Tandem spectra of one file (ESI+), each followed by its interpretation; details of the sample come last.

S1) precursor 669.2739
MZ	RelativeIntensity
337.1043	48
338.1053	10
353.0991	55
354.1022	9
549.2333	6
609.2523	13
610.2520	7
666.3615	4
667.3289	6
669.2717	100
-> Ion formula probably C30H46NaO15+. Eluted at 3.7 min.

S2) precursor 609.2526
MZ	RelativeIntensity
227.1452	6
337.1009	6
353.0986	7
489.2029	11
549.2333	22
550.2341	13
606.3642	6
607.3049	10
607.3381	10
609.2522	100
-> Ion formula probably C28H42NaO13+. A better scan would help confirm this. Eluted at 3.7 min.

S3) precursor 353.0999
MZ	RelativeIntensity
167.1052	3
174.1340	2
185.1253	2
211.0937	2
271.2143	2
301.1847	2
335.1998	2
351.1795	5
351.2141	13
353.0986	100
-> Ion formula probably C18H18NaO6+. Another ion of the same compound would help confirm this. Eluted at 3.7 min.

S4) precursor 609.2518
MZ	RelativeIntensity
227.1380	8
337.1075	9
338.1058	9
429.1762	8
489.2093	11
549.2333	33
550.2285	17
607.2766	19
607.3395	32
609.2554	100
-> Ion formula probably C28H42NaO13+. A better scan would help confirm this. Eluted at 3.7 min.
Assigned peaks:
  227.1380 = C14H20NaO+
  337.1075 = C11H22NaO10+
  429.1762 = C20H29O10+
  609.2554 = C28H42NaO13+ precursor

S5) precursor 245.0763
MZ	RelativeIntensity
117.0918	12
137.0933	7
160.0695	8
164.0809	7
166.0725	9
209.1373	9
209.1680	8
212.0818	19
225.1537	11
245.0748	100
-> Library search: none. No formula scored well. Eluted at 3.8 min.

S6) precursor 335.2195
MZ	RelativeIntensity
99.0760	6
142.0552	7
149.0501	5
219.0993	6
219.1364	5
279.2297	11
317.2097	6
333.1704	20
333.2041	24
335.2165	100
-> Ion formula probably C20H31O4+. A better scan would help confirm this. Eluted at 3.8 min.

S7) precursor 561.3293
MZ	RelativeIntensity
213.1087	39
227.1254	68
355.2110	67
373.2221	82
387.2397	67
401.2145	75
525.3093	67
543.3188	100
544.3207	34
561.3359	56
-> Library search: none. Candidate ion formulas, none certain: C29H45N4O7+ 0.15. Mass differences fit H2O to 543.3188, 2 H2O to 525.3093. Eluted at 3.8 min.

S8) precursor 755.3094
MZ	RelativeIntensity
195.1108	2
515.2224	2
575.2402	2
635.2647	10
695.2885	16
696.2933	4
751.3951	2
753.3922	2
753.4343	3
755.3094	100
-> Ion formula probably C34H52NaO17+. Eluted at 3.8 min.
Assigned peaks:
  515.2224 = C26H36NaO9+
  575.2402 = C28H40NaO11+
  755.3094 = C34H52NaO17+ precursor

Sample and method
Sample origin: Homo sapiens
MS platform: maXis
Clinical group: healthy
Material: skin
Dataset: DrugMetabolism
